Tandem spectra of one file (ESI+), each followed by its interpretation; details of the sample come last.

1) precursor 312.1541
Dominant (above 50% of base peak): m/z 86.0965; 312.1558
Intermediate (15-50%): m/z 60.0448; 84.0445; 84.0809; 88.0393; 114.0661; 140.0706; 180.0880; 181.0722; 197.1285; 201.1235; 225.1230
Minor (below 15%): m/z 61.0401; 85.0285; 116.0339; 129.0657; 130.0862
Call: Fragments with one fitting formula: 140.0706 C7H10NO2+, 130.0862 C6H12NO2+, 129.0657 C5H9N2O2+, 116.0339 C4H6NO3+, 114.0661 C4H8N3O+, 88.0393 C3H6NO2+, 86.0965 C5H12N+, 85.0285 C4H5O2+, 84.0809 C5H10N+, 84.0445 C4H6NO+, 60.0448 C2H6NO+. Often a marker: 86.0965 (leucine or isoleucine immonium), 84.0809 (lysine or pipecolate immonium), 84.0445 (glutamate or glutamine fragment); isomers are possible. RT 70 s.

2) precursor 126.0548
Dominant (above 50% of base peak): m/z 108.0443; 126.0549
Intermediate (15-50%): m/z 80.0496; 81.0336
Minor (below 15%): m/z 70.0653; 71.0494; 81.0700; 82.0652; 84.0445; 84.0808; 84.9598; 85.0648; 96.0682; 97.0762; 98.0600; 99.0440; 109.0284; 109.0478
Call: Likely formula C6H7NO2 ([M+H]+, ion C6H8NO2+). RT 65 s.
Peak formulas, by exact mass: 70.0653 C4H8N+ (C2O2 lost) | 71.0494 C4H7O+ (C2HNO lost) | 80.0496 C5H6N+ (CH2O2 lost) | 81.0336 C5H5O+ (CH3NO lost) | 82.0652 C5H8N+ (CO2 lost) | 84.0445 C4H6NO+ (C2H2O lost) | 98.0600 C5H8NO+ (CO lost) | 99.0440 C5H7O2+ (HCN lost) | 108.0443 C6H6NO+ (H2O lost) | 109.0284 C6H5O2+ (NH3 lost) | 126.0549 C6H8NO2+ precursor

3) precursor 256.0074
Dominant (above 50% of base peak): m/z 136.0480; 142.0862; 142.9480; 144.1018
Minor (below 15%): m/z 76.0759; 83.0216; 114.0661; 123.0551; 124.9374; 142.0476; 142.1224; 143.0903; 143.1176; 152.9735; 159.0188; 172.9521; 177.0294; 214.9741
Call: No confident match or formula. RT 18 s.

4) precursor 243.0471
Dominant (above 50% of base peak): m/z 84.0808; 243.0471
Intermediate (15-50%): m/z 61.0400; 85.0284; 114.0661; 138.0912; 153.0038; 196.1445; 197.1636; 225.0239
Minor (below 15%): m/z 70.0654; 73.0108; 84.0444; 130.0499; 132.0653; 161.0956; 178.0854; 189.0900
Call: Fragments with one fitting formula: 85.0284 C4H5O2+, 84.0444 C4H6NO+. Often a marker: 84.0444 (glutamate or glutamine fragment); isomers are possible. RT 44 s.

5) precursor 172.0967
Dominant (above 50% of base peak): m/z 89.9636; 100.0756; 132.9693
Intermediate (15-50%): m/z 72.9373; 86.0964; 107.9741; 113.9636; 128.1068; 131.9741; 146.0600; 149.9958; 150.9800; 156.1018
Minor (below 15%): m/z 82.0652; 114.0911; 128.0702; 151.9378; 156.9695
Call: Tentative composition C8H14NO3+. Much of the strong signal is not assigned to this ion. RT 9 s.

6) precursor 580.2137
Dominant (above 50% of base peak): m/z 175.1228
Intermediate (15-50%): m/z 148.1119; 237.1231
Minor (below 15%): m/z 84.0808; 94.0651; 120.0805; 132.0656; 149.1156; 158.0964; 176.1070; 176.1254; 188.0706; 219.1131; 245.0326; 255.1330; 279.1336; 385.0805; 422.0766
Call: Tentative formulas, best first: C26H34N3O12+, score 0.08. Fragments with one fitting formula: 158.0964 C11H12N+, 148.1119 C10H14N+, 132.0656 C5H10NO3+, 120.0805 C8H10N+, 94.0651 C6H8N+. RT 52 s.

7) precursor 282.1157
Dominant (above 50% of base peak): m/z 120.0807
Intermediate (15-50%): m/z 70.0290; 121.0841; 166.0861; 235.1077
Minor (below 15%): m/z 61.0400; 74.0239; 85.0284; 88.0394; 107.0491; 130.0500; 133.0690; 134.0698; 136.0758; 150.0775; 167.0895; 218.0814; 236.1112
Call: Tentative composition C13H17N2O5+. What was isolated is the M+1 isotope of that ion. RT 63 s.

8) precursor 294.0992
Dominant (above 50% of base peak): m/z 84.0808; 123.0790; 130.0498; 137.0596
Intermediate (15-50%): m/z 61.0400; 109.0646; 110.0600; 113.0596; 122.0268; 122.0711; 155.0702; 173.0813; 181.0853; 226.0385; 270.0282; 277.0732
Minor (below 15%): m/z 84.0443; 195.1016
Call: Tentative composition C11H20NO6S+. This scan alone may not settle the call. RT 43 s.
Peak formulas, by exact mass: 84.0443 C4H6NO+ | 84.0808 C5H10N+ | 109.0646 C7H9O+ | 110.0600 C6H8NO+ | 113.0596 C6H9O2+ | 122.0268 C3H8NO2S+ | 130.0498 C5H8NO3+ | 137.0596 C8H9O2+ | 155.0702 C8H11O3+ | 173.0813 C8H13O4+ | 181.0853 C10H13O3+ | 195.1016 C11H15O3+ (H5NO3S lost) | 226.0385 C6H12NO6S+ (C5H8 lost) | 277.0732 C11H17O6S+ (NH3 lost)

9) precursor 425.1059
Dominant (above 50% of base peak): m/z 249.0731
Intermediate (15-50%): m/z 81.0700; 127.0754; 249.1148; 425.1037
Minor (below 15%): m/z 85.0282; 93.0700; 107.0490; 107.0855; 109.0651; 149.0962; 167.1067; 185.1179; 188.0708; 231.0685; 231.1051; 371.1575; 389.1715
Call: Likely formula C17H22O11 ([M+Na]+, ion C17H22NaO11+). Another ion of the same compound would help confirm this. RT 64 s.
Peak formulas, by exact mass: 81.0700 C6H9+ | 107.0855 C8H11+ | 109.0651 C7H9O+ | 127.0754 C7H11O2+ | 167.1067 C10H15O2+ | 249.0731 C11H14NaO5+ | 425.1037 C17H22NaO11+ precursor

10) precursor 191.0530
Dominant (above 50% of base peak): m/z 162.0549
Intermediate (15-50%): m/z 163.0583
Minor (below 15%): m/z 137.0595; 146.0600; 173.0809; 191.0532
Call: Tentatively Kynurenic acid, O=C(O)c1cc(=O)c2ccccc2[nH]1 (C10H7NO3, [M+H]+). What was isolated is the M+1 isotope of that ion. RT 69 s.

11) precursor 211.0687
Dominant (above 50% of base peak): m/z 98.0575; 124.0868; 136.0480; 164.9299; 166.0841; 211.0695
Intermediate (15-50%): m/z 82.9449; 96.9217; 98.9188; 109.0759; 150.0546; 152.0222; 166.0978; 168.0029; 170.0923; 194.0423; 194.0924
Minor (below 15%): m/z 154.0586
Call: Tentative composition C7H12N2NaO4+. This spectrum alone may not be enough to confirm it. Much of the strong signal is not assigned to this ion. RT 17 s.

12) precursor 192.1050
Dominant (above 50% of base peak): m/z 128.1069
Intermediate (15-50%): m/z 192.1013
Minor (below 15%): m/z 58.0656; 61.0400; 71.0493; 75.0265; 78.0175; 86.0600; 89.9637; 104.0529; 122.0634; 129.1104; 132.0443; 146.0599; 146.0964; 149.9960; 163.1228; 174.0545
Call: Likely formula C8H17NO2S ([M+H]+, ion C8H18NO2S+). RT 41 s.
Peak formulas, by exact mass: 58.0656 C3H8N+ | 104.0529 C4H10NS+ (C4H8O2 lost) | 122.0634 C4H12NOS+ (C4H6O lost) | 128.1069 C7H14NO+ (CH4OS lost)

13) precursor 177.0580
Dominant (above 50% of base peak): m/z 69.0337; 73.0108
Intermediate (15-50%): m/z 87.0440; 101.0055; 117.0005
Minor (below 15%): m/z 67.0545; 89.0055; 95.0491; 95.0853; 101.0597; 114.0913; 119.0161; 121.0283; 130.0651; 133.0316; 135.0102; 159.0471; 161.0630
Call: Likely formula C7H12O3S ([M+H]+, ion C7H13O3S+). RT 44 s.
Peak formulas, by exact mass: 67.0545 C5H7+ | 69.0337 C4H5O+ | 73.0108 C3H5S+ | 87.0440 C4H7O2+ (C3H6OS lost) | 89.0055 C3H5OS+ (C4H8O2 lost) | 95.0491 C6H7O+ (CH6O2S lost) | 95.0853 C7H11+ (H2O3S lost) | 101.0055 C4H5OS+ (C3H8O2 lost) | 101.0597 C5H9O2+ (C2H4OS lost) | 117.0005 C4H5O2S+ (C3H8O lost) | 119.0161 C4H7O2S+ (C3H6O lost) | 133.0316 C5H9O2S+ (C2H4O lost) | 135.0102 C4H7O3S+ (C3H6 lost) | 159.0471 C7H11O2S+ (H2O lost)

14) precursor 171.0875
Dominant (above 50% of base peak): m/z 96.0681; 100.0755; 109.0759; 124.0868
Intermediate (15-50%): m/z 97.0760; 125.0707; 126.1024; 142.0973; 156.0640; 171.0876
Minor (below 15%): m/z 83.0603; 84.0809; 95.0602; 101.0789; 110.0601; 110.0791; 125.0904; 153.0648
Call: The ion is C6H11N4O2+. RT 25 s.

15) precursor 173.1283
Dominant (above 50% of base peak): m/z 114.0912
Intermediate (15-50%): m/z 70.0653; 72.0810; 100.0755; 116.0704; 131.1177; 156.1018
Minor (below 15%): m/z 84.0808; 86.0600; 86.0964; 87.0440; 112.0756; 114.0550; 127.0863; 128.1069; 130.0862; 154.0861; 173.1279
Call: The ion is C8H17N2O2+. Class: Carboxylic acids and derivatives. This scan alone may not settle the call. RT 31 s.
Peak formulas, by exact mass: 70.0653 C4H8N+ | 72.0810 C4H10N+ | 84.0808 C5H10N+ (C3H7NO2 lost) | 86.0600 C4H8NO+ (C4H9NO lost) | 86.0964 C5H12N+ (C3H5NO2 lost) | 87.0440 C4H7O2+ (C4H10N2 lost) | 100.0755 C5H10NO+ (C3H7NO lost) | 112.0756 C6H10NO+ (C2H7NO lost) | 114.0550 C5H8NO2+ (C3H9N lost) | 114.0912 C6H12NO+ (C2H5NO lost) | 116.0704 C5H10NO2+ (C3H7N lost) | 127.0863 C6H11N2O+ (C2H6O lost) | 128.1069 C7H14NO+ (CH3NO lost) | 130.0862 C6H12NO2+ (C2H5N lost) | 131.1177 C6H15N2O+ (C2H2O lost) | 156.1018 C8H14NO2+ (NH3 lost) | 173.1279 C8H17N2O2+ precursor

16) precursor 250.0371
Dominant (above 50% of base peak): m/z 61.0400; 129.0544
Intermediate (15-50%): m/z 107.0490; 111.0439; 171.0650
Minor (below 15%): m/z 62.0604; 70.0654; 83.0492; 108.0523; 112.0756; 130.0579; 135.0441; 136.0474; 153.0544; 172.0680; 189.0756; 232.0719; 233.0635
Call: Fragments with one fitting formula: 153.0544 C8H9O3+, 129.0544 C6H9O3+, 112.0756 C6H10NO+, 111.0439 C6H7O2+, 107.0490 C7H7O+, 83.0492 C5H7O+, 70.0654 C4H8N+, 62.0604 C2H8NO+. RT 48 s.

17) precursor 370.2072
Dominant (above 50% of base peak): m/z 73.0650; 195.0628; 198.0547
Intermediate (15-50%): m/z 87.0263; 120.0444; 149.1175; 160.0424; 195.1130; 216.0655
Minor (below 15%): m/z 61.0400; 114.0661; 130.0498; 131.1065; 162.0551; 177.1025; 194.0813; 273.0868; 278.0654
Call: Fragments with one fitting formula: 149.1175 C7H17O3+, 131.1065 C7H15O2+, 130.0498 C5H8NO3+, 114.0661 C4H8N3O+, 73.0650 C4H9O+. RT 72 s.

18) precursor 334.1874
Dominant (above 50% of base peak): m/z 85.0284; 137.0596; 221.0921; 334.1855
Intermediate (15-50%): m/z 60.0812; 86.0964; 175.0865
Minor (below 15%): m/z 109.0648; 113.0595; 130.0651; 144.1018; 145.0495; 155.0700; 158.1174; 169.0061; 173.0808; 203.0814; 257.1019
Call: Probably CAR 8:1;O3, C15H27NO7, as [M+H]+. RT 57 s.
Peak formulas, by exact mass: 60.0812 C3H10N+ | 85.0284 C4H5O2+ | 86.0964 C5H12N+ | 109.0648 C7H9O+ | 113.0595 C6H9O2+ | 130.0651 C9H8N+ | 137.0596 C8H9O2+ | 144.1018 C7H14NO2+ | 145.0495 C6H9O4+ | 155.0700 C8H11O3+ | 158.1174 C8H16NO2+ | 173.0808 C8H13O4+ | 257.1019 C12H17O6+ (C3H11NO lost) | 334.1855 C15H28NO7+ precursor

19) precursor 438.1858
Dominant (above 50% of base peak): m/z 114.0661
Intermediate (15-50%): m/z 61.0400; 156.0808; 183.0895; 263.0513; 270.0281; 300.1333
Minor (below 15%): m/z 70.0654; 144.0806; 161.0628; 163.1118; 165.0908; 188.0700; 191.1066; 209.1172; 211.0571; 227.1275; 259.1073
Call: Tentative formulas, best first: C20H28N3O8+, score 0.08. Fragments with one fitting formula: 163.1118 C11H15O+, 156.0808 C11H10N+, 144.0806 C10H10N+, 114.0661 C4H8N3O+, 70.0654 C4H8N+. RT 47 s.

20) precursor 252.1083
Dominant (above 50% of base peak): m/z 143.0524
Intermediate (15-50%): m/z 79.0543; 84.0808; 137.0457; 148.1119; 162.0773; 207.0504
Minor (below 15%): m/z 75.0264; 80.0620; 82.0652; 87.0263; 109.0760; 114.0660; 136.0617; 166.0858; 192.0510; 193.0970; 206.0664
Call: Tentative formulas, best first: C10H22NO2S2+, score 0.15. Mass differences fit C2H7N to 207.0504. Fragments with one fitting formula: 162.0773 C7H8N5+, 137.0457 C5H5N4O+, 136.0617 C5H6N5+, 114.0660 C4H8N3O+, 109.0760 C6H9N2+, 84.0808 C5H10N+. Often a marker: 84.0808 (lysine or pipecolate immonium); isomers are possible. RT 36 s.

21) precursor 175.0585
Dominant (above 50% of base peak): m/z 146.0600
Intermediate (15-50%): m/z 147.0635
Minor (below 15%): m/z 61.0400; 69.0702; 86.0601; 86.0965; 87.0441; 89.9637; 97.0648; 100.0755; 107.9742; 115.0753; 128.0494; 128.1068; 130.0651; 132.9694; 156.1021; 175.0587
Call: Likely formula C10H7NO2 ([M+H]+, ion C10H8NO2+). What was isolated is the M+1 isotope of that ion. RT 66 s.

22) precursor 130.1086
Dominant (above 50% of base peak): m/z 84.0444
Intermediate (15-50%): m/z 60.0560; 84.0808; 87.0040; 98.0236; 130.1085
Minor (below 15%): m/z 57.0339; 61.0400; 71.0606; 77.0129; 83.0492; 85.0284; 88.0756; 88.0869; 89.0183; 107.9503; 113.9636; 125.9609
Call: Tentative composition C4H12N5+. This spectrum alone may not be enough to confirm it. RT 3 s.

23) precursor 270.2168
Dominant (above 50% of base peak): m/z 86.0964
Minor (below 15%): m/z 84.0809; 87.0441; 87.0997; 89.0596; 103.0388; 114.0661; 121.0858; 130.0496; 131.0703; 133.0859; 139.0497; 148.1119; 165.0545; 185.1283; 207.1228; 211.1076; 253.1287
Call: Tentative formulas, best first: C14H28N3O2+, score 0.13. Fragments with one fitting formula: 89.0596 C4H9O2+, 86.0964 C5H12N+. Often a marker: 86.0964 (leucine or isoleucine immonium); isomers are possible. RT 43 s.

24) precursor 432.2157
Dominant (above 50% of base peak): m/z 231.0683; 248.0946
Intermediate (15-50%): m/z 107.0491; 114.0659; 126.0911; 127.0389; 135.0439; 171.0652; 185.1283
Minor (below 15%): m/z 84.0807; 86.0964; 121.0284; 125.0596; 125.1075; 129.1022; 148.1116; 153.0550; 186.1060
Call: Tentative formulas, best first: C19H34N3O6S+, score 0.50. The first would be C19H33N3O6S as [M+H]+. If C19H34N3O6S+: peaks explained: 248.0946 C10H18NO4S+, 231.0683 C10H15O4S+, 186.1060 C8H16N3S+, 185.1283 C9H17N2O2+, 171.0652 C8H11O4+, 153.0550 C8H9O3+, 148.1116 C10H14N+, 135.0439 C8H7O2+, 129.1022 C6H13N2O+, 127.0389 C6H7O3+, 126.0911 C7H12NO+, 125.1075 C7H13N2+, 125.0596 C7H9O2+, 121.0284 C7H5O2+, 114.0659 C4H8N3O+, 107.0491 C7H7O+, 86.0964 C5H12N+, 84.0807 C5H10N+. RT 42 s.

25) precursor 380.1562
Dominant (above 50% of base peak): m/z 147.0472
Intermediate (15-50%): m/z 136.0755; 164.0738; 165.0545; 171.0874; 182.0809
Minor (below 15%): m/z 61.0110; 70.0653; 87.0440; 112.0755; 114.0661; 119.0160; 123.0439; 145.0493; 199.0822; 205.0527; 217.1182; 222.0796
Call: Fragments with one fitting formula: 171.0874 C6H11N4O2+, 136.0755 C8H10NO+, 112.0755 C6H10NO+. Often a marker: 136.0755 (tyrosine immonium); isomers are possible. RT 23 s.

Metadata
Organism or sample type: Homo sapiens
Acquired on: Q Exactive
Preparation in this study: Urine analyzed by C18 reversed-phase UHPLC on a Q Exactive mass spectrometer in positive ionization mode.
Material: urine
Method: C18 RP-UHPLC positive mode, Q Exactive
Clinical group: healthy
Project: SEED Grants - - Urine
Keywords: GNPS, Urine, SEED Grants, Metabolomics
MassIVE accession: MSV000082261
